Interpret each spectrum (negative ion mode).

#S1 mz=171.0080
MZ 135.0309 INT 999 "C5H3N4O- (HCl lost)" / MZ 92.0251 INT 547 "C4H2N3- (CH2ClNO lost)" / MZ 80.9744 INT 235 / MZ 78.9587 INT 116 / MZ 65.0142 INT 52 "C3HN2- (C2H3ClN2O lost)" / MZ 96.9597 INT 16 / MZ 66.0095 INT 12
Interpretation: Ion formula C5H4ClN4O-; adduct and structure open. Retention 1.1 min. CE 35.
Candidates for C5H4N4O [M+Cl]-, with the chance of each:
- Hypoxanthine, Oc1ncnc2nc[nH]c12, p=0.30
- 2-Hydroxypurine, O=c1ncc2[nH]cnc2[nH]1, p=0.04
- none of these, p=0.66

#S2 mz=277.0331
MZ 96.9693 INT 999 "H2O4P- (C6H12O6 lost)" / MZ 78.9588 INT 400 "O3P- (C6H14O7 lost)" / MZ 115.0205 INT 64 / MZ 145.0310 INT 34
Interpretation: Ion formula C6H14O10P-; adduct and structure open. Likely class: Organic phosphoric acids and derivatives. This scan alone may not settle the call. Retention 0.8 min. CE 35.
Candidates, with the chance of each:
- Xylitol 5-phosphate, O=P(O)(O)OCC(O)C(O)C(O)CO as [M+HCOO]-, p=0.30
- O=P(O)(O)OC(O)C(O)C(O)C(O)C(O)CO as [M-H]-, p=0.17
- O=P(O)(O)OCC(O)C(O)C(O)C(O)C(O)O as [M-H]- (in silico), p=0.03
- none of these, p=0.50

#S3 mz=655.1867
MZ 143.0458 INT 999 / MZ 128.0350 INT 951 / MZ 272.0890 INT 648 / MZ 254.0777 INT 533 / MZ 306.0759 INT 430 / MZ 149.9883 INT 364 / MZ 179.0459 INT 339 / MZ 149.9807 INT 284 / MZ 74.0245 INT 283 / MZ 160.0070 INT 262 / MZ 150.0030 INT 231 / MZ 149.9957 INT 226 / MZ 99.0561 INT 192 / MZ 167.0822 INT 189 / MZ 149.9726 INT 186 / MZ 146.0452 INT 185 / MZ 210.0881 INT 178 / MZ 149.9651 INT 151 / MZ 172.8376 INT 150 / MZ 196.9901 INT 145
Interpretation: Formula: undetermined. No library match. Retention 3.8 min. CE 35.

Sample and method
Organism or sample type: Homo sapiens
Acquired on: Thermo Fusion Tribrid Orbitrap
This injection: clinical group: ulcerative colitis; material: colon biopsy; treatment: before FMT-AID; chromatography: Reversed phase; ACQUITY UPLC CSH C18 (100 x 1 mm, 1.7 um); sample source: Biopsy
Study: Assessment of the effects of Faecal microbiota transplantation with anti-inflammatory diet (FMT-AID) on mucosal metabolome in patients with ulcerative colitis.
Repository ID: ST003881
